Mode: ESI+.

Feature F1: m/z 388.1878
388.1847 2908 (C20H26N3O5+ (precursor))
386.2203 986
372.7079 496
370.1724 616
351.2226 616
304.1733 773
303.1658 484
274.1227 534 (C19H16NO+)
273.1237 4102 (C15H17N2O3+)
258.1242 433 (C14H16N3O2+)
246.1348 1250
245.1302 4580
213.1212 842
157.0982 440 (C7H13N2O2+)
132.1022 477 (C6H14NO2+)
126.0544 3694 (C6H8NO2+)
121.0856 534
120.0794 2198
117.0759 697
116.0704 10000 (C5H10NO2+)
98.0580 2891
86.0933 1061
-> C20H26N3O5+; most likely C20H25N3O5 as [M+H]+. No structure assigned. This scan alone may not settle the call. RT 194 s.
Ranked candidates for C20H25N3O5 [M+H]+: O=C1CCN(C(=O)NC(Cc2ccccc2)C(=O)N2CCCC2C(=O)O)CC1 (0.11); something else (0.89)

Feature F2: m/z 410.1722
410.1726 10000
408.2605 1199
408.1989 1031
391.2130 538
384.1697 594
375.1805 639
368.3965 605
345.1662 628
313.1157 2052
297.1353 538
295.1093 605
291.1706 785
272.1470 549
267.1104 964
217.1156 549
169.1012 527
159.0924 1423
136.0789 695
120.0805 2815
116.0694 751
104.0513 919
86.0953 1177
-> Small ions: 169.1012 C13H13+, 120.0805 C8H10N+, 116.0694 C5H10NO2+, 86.0953 C5H12N+. Commonly read as 120.0805 (phenylalanine immonium), 86.0953 (leucine or isoleucine immonium), though other structures fit. RT 193 s.

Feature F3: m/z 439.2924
439.2892 10000 (C22H39N4O5+ (precursor))
426.9266 1493
421.2462 1841
403.2455 1595 (C22H33N3O4+•)
378.2478 1166
375.1898 1186
328.2105 1104 (C17H30NO5+)
327.1949 2966
326.2053 2352 (C16H28N3O4+)
325.2310 1288
324.2337 1759
280.1104 1125
279.1711 1370 (C15H23N2O3+)
235.1452 1451 (C13H19N2O2+)
229.1519 1268
228.1206 3005 (C9H16N4O3+•)
215.1368 1881
211.1456 5400 (C11H19N2O2+)
183.1507 2639
162.0876 1697 (C5H12N3O3+)
116.0697 4111 (C5H10NO2+)
86.0953 6196 (C5H12N+)
-> Best ion formula, uncertain: C22H39N4O5+. RT 206 s.

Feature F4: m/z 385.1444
383.2524 304
383.2162 374
383.1876 295
304.1712 1062
303.1711 8975 (C17H23N2O3+)
274.1210 281
273.1234 674 (C15H17N2O3+)
254.1482 393
245.1299 1305
227.1391 393
226.1550 426
181.1050 945
180.1022 10000 (C10H14NO2+)
162.0949 267
159.0904 295
138.0878 332
126.0545 889 (C6H8NO2+)
124.0754 1647 (C7H10NO+)
120.0807 950 (C8H10N+)
116.0700 2639 (C5H10NO2+)
98.0593 346
86.0961 505 (C5H12N+)
-> Best ion formula, uncertain: C17H25N2O6S+. This scan alone may not settle the call. RT 195 s.

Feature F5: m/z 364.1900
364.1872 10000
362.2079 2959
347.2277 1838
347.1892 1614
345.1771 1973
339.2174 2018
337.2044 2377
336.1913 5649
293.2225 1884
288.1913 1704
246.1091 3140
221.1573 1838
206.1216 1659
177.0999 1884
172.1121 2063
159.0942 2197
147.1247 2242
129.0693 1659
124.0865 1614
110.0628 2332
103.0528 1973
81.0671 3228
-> Best ion formula, uncertain: C18H26N3O5+. This scan alone may not settle the call. RT 209 s.

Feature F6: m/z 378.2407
378.2415 1797 (C20H32N3O4+ (precursor))
376.2201 3252
360.2186 1095
359.1629 768
341.1040 866
303.1743 883
277.1120 898
267.1286 768
248.1488 1013
247.1448 5522 (C14H19N2O2+)
231.1722 1536 (C14H21N3+•)
229.1566 1111 (C14H19N3+•)
219.1489 4868 (C13H19N2O+)
215.0827 866
195.0857 768
180.1012 1929 (C10H14NO2+)
121.0808 915
120.0809 10000 (C8H10N+)
118.0863 898 (C5H12NO2+)
117.0742 1078
116.0737 1030
86.0952 2354 (C5H12N+)
-> C20H32N3O4+; most likely C20H31N3O4 as [M+H]+. No structure assigned. RT 197 s.
Ranked candidates for C20H31N3O4 [M+H]+: Phe-Val-Leu, CC(C)CC(NC(=O)C(NC(=O)C(N)Cc1ccccc1)C(C)C)C(=O)O (0.21); Phe-Leu-Val, CC(C)CC(NC(=O)C(N)Cc1ccccc1)C(=O)NC(C(=O)O)C(C)C (0.04); Phe-Val-Ile, CCC(C)C(NC(=O)C(NC(=O)C(N)Cc1ccccc1)C(C)C)C(=O)O (0.04); something else (0.71)

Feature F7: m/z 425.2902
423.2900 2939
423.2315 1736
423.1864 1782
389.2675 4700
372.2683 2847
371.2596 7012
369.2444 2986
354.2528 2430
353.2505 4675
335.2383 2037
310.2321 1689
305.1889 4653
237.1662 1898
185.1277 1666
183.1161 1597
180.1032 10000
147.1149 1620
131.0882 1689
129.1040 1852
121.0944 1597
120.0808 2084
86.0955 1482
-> Losses from the precursor: 2 H2O to 389.2675, 3 H2O to 371.2596. Small ions: 120.0808 C8H10N+, 86.0955 C5H12N+. Commonly read as 120.0808 (phenylalanine immonium), though other structures fit. RT 209 s.

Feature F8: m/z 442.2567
442.2596 2264 (C21H36N3O7+ (precursor))
440.3035 1180
329.2078 512 (C16H29N2O5+)
328.1954 1566
327.1942 10000 (C19H25N3O2+•)
326.1920 661 (C12H28N3O7+)
280.1699 512 (C19H22NO+)
229.1536 1195 (C11H21N2O3+)
229.1268 520
228.1247 5962 (C14H16N2O+•)
216.1458 1002
215.1408 8291 (C13H17N3+•)
212.1499 564
211.1440 1017 (C11H19N2O2+)
201.1250 876
200.1298 8721 (C13H16N2+•)
182.1193 928
147.1150 713
136.0772 653
120.0808 906 (C8H10N+)
116.0697 5967 (C5H10NO2+)
86.0945 3303
-> Tentatively COC(=O)CCC(=O)NC(CC(C)C)C(=O)NC(C(=O)N1CCCC1C(=O)O)C(C)C or a related isomer (C21H35N3O7, [M+H]+). Likely class: Carboxylic acids and derivatives. RT 201 s.
Ranked candidates for C21H35N3O7 [M+H]+: COC(=O)CCC(=O)NC(CC(C)C)C(=O)NC(C(=O)N1CCCC1C(=O)O)C(C)C (0.11); CC(C)CC(NC(=O)CCCC(=O)O)C(=O)NC(C(=O)N1CCCC1C(=O)O)C(C)C (in silico) (0.03); something else (0.86)

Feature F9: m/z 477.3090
477.3076 5156 (C23H42N4NaO5+ (precursor))
475.2935 5405
475.2030 1932
474.2891 3333
397.2090 2017
340.2609 3418
284.1279 2942
263.1347 2688
245.1304 2773
229.1570 2578
227.1769 10000
215.1355 2325 (C8H20N2NaO3+)
213.1627 2773
199.1824 7061
185.1619 2297
180.1005 2017
159.0806 2017 (C11H11O+)
155.0841 3250
136.0753 2380 (C8H10NO+)
129.1012 3389 (C6H13N2O+)
120.0811 3418 (C8H10N+)
86.0951 8374
-> Best ion formula, uncertain: C23H42N4NaO5+. Another ion of the same compound would help confirm this. RT 201 s.

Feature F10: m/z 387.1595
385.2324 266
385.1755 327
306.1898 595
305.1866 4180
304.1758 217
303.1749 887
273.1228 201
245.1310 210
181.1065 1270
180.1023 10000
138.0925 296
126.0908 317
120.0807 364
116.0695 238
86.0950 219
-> Tentative formulas, best first: C17H27N2O6S+ (79% of fragment height). RT 200 s.

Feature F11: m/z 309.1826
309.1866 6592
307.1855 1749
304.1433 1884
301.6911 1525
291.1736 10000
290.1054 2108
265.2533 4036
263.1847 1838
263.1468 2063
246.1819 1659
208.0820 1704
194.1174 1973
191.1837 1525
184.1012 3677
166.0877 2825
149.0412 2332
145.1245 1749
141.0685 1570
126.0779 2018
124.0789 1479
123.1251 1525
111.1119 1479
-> Not annotated. RT 201 s.

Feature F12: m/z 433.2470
433.2460 10000 (C22H33N4O5+ (precursor))
431.2549 4031
318.1803 3333 (C17H24N3O3+)
318.1422 1899
302.1158 2131 (C17H18O5+•)
263.1394 1938 (C14H19N2O3+)
229.1553 8179 (C11H21N2O3+)
224.1465 2131
219.1493 3721 (C13H19N2O+)
201.0903 2559 (C13H13O2+)
187.1035 2404
185.1271 2673 (C9H17N2O2+)
178.1081 1976 (C7H16NO4+)
159.0878 2015 (C5H11N4O2+)
157.1010 2131 (C12H13+)
147.1195 1860
136.0775 2673
120.0806 5967 (C8H10N+)
116.0705 6938 (C5H10NO2+)
110.0720 2673 (C5H8N3+)
86.0956 5117 (C5H12N+)
84.0792 2249
-> C22H33N4O5+; most likely C22H32N4O5 as [M+H]+. No structure assigned. Likely class: Polypeptides. This scan alone may not settle the call. RT 193 s.

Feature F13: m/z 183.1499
183.1491 9829 (C10H19N2O+ (precursor))
173.0865 207
159.9680 1233
157.1425 692
156.1374 10000 (C9H18NO+)
155.0890 276
151.0684 426
141.9568 760
140.0790 276
139.0044 288
136.0766 461
132.9767 334
131.0058 403
113.9630 288
101.0687 392
97.9678 311
-> C10H19N2O+; most likely C10H18N2O as [M+H]+. No structure assigned. This scan alone may not settle the call. RT 207 s.

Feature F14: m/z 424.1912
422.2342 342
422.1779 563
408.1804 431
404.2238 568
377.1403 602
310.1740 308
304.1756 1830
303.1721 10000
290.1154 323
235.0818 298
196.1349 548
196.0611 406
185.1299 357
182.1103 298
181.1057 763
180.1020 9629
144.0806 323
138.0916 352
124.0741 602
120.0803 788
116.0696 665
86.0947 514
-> Small ions: 120.0803 C8H10N+, 116.0696 C5H10NO2+. RT 196 s.

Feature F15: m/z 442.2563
442.2545 1654 (C21H36N3O7+ (precursor))
440.2959 1832
440.2440 419
439.2960 659
328.1925 1160 (C20H26NO3+)
327.1931 10000 (C16H27N2O5+)
326.2073 423 (C16H28N3O4+)
325.2343 854
324.2294 945
314.2120 379
229.1541 548 (C11H21N2O3+)
229.1280 894
228.1236 5806 (C11H18NO4+)
216.1452 696
215.1392 5259 (C10H19N2O3+)
212.1452 513
211.1453 1692 (C11H19N2O2+)
200.1290 3103 (C10H18NO3+)
183.1499 887 (C10H19N2O+)
136.0747 454 (C8H10NO+)
116.0700 3970 (C5H10NO2+)
86.0953 1362 (C5H12N+)
-> Tentatively COC(=O)CCC(=O)NC(CC(C)C)C(=O)NC(C(=O)N1CCCC1C(=O)O)C(C)C or a related isomer (C21H35N3O7, [M+H]+). RT 202 s.
Ranked candidates for C21H35N3O7 [M+H]+: COC(=O)CCC(=O)NC(CC(C)C)C(=O)NC(C(=O)N1CCCC1C(=O)O)C(C)C (0.11); CC(C)CC(NC(=O)CCCC(=O)O)C(=O)NC(C(=O)N1CCCC1C(=O)O)C(C)C (in silico) (0.03); something else (0.86)

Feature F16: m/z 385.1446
383.2057 1063
383.1312 490
368.2326 483
367.2125 618
305.1869 1621 (C17H25N2O3+)
304.1689 966
303.1715 5156 (C17H23N2O3+)
273.1243 663 (C15H17N2O3+)
240.0822 603
199.1433 860 (C10H19N2O2+)
199.1238 490 (C13H15N2+)
187.1317 453 (C10H19O3+)
180.1013 10000 (C10H14NO2+)
171.1485 732 (C9H19N2O+)
138.0915 663 (C8H12NO+)
126.0546 453 (C6H8NO2+)
124.0728 822
121.0881 603
120.0792 1177
116.0698 988 (C5H10NO2+)
110.0718 732
86.0950 875
-> Best ion formula, uncertain: C17H25N2O6S+. This scan alone may not settle the call. RT 198 s.

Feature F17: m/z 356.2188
354.2050 5190
257.1204 1154
250.1535 4785 (C13H20N3O2+)
241.1200 3184 (C11H17N2O4+)
228.1836 1089
227.1762 2051 (C12H23N2O2+)
216.1221 2372 (C10H18NO4+)
213.1281 1324 (C15H17O+)
203.1130 1047
202.1128 1517
199.1786 1218
159.0935 1688
159.0634 3313
145.0534 1111
143.0972 1965
135.1004 983
134.0958 9038 (C9H12N+)
123.1181 2115
120.0785 1688
117.0674 1304
116.0695 10000 (C5H10NO2+)
86.0952 1517 (C5H12N+)
-> Best ion formula, uncertain: C17H30N3O5+. This scan alone may not settle the call. RT 193 s.

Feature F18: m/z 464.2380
464.2388 10000 (C21H35N3NaO7+ (precursor))
462.2721 1273
462.2234 2585
461.9037 990
367.1873 1232 (C18H27N2O6+)
363.2603 990
354.2047 1091
348.1876 1212 (C16H27N3NaO4+)
269.1844 1010
233.1685 970
230.1530 1273
229.1480 1232
205.0983 1333
204.0796 990
187.1468 990
159.0895 1212 (C8H12N2Na+)
147.1156 970
143.1208 1616
141.0748 1010
130.0865 1071 (C6H12NO2+)
120.0803 3879 (C8H10N+)
116.0708 2101 (C5H10NO2+)
-> Tentatively COC(=O)CCC(=O)NC(CC(C)C)C(=O)NC(C(=O)N1CCCC1C(=O)O)C(C)C or a related isomer (C21H35N3O7, [M+Na]+). Likely class: Carboxylic acids and derivatives. Another ion of the same compound would help confirm this. RT 205 s.

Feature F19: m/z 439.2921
439.2938 10000 (C22H39N4O5+ (precursor))
437.2459 815
327.1915 2083 (C16H27N2O5+)
326.2038 1720
325.2294 798
325.1759 592 (C16H25N2O5+)
324.2290 4099 (C17H30N3O3+)
321.1853 519
279.1713 452 (C15H23N2O3+)
243.1422 402
229.1554 1993 (C11H21N2O3+)
228.1245 1486 (C11H18NO4+)
215.1405 1362 (C10H19N2O3+)
212.1484 726
211.1434 5752 (C11H19N2O2+)
200.1303 1229 (C13H16N2+•)
183.1486 3792 (C10H19N2O+)
180.1019 480 (C10H14NO2+)
120.0813 458 (C8H10N+)
117.0721 396
116.0698 1368 (C5H10NO2+)
86.0959 2556 (C5H12N+)
-> C22H39N4O5+; most likely C22H38N4O5 as [M+H]+. No structure assigned. Likely class: Polypeptides. RT 205 s.

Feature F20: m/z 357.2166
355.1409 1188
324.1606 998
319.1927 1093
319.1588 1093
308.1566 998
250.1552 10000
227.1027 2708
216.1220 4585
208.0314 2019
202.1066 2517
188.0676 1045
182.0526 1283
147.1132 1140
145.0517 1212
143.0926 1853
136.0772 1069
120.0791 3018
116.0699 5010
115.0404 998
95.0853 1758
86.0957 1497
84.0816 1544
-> Small ions: 116.0699 C5H10NO2+, 95.0853 C7H11+, 86.0957 C5H12N+, 84.0816 C5H10N+. Commonly read as 84.0816 (lysine or pipecolate immonium), though other structures fit. RT 195 s.

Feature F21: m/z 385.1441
383.2285 432
383.1683 345
368.1831 313
320.1381 206
305.1762 203
304.1748 1215
303.1720 10000 (C17H23N2O3+)
273.1276 815 (C12H21N2O3S+)
260.0632 216
245.1274 529 (C14H17N2O2+)
199.1443 226
181.1049 770
180.1031 7988 (C10H14NO2+)
171.1466 364
126.0549 445 (C6H8NO2+)
124.0752 993 (C7H10NO+)
121.0867 290
120.0792 1115
116.0702 2086 (C5H10NO2+)
86.0944 268
-> Best ion formula, uncertain: C17H25N2O6S+. This scan alone may not settle the call. RT 196 s.

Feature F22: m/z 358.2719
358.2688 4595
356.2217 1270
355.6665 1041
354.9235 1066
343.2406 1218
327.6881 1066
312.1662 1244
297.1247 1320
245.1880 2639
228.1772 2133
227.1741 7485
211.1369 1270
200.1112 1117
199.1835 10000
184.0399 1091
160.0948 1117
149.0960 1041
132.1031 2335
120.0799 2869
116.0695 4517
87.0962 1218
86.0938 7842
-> The ion is C18H36N3O4+. This scan alone may not settle the call. RT 199 s.

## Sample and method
Sample origin: Mus musculus
Acquired on: maXis
Preparation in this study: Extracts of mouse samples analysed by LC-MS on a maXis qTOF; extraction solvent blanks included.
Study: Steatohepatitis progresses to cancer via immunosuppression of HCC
Keywords: HCC, NAFLD, NASH
MassIVE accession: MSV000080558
